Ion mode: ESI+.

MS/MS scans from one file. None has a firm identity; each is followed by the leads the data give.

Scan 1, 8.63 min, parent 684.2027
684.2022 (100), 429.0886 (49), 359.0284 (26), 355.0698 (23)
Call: Likely siloxane background ion. A better scan would help confirm this.

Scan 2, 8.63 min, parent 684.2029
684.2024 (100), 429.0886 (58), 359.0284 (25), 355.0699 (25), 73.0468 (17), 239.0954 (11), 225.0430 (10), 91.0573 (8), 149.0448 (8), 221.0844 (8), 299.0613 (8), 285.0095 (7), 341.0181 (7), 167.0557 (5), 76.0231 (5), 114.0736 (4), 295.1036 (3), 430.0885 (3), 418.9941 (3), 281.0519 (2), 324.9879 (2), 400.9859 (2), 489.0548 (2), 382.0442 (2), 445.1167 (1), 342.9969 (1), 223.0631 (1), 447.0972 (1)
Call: Likely siloxane background ion.

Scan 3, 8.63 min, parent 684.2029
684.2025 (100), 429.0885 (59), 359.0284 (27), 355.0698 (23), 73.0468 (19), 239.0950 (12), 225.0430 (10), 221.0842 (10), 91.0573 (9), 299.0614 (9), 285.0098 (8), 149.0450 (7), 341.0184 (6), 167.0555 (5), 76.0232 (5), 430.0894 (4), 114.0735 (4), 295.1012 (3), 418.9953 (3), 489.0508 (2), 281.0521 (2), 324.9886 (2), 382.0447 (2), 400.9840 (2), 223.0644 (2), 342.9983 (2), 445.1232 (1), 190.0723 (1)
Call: Likely siloxane background ion.

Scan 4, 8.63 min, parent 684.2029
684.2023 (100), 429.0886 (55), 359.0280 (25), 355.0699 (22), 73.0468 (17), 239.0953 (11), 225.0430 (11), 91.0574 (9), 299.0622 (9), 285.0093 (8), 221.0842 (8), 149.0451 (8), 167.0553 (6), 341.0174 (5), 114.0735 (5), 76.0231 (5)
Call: Likely siloxane background ion.

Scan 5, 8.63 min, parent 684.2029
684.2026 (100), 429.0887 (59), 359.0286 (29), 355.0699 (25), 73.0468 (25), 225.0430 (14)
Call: Likely siloxane background ion. A better scan would help confirm this.

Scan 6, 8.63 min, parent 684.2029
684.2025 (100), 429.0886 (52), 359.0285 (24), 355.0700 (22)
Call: Likely siloxane background ion. A better scan would help confirm this.

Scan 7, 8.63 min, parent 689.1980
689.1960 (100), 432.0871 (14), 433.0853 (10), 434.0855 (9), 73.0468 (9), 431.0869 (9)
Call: Likely siloxane background ion. A better scan would help confirm this.

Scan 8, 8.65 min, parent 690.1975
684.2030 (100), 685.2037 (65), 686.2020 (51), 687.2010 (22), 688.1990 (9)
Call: Likely siloxane background ion. A better scan would help confirm this.

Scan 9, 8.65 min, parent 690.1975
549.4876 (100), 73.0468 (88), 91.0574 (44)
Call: Likely siloxane background ion. A better scan would help confirm this.

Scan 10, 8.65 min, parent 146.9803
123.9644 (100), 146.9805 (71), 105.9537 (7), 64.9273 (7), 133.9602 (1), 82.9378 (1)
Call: Reads as magnesium adduct ion (MgC2H4N2O2Cl+).

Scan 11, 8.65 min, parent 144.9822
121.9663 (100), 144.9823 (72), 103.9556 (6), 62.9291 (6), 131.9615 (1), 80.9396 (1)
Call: Likely inorganic or metal-containing ion.

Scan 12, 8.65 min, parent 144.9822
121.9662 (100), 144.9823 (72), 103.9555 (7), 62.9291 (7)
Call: Likely inorganic or metal-containing ion.

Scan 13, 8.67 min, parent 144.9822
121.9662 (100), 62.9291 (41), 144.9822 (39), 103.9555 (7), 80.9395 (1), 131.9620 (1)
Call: Likely inorganic or metal-containing ion.

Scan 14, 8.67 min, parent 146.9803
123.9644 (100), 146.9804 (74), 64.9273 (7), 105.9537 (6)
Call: Reads as magnesium adduct ion (MgC2H4N2O2Cl+).

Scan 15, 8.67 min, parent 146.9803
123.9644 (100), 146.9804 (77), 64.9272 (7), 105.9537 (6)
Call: Reads as magnesium adduct ion (MgC2H4N2O2Cl+).

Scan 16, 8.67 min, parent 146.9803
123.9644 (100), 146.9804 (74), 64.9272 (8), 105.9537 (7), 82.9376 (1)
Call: Reads as magnesium adduct ion (MgC2H4N2O2Cl+).

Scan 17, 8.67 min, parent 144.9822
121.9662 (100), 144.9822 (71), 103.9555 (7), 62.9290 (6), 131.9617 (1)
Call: Likely inorganic or metal-containing ion.

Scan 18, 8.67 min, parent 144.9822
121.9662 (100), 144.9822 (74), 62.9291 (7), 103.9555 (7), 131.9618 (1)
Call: Likely inorganic or metal-containing ion.

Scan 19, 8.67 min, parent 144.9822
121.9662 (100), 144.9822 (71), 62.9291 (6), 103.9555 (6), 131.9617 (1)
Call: Likely inorganic or metal-containing ion.
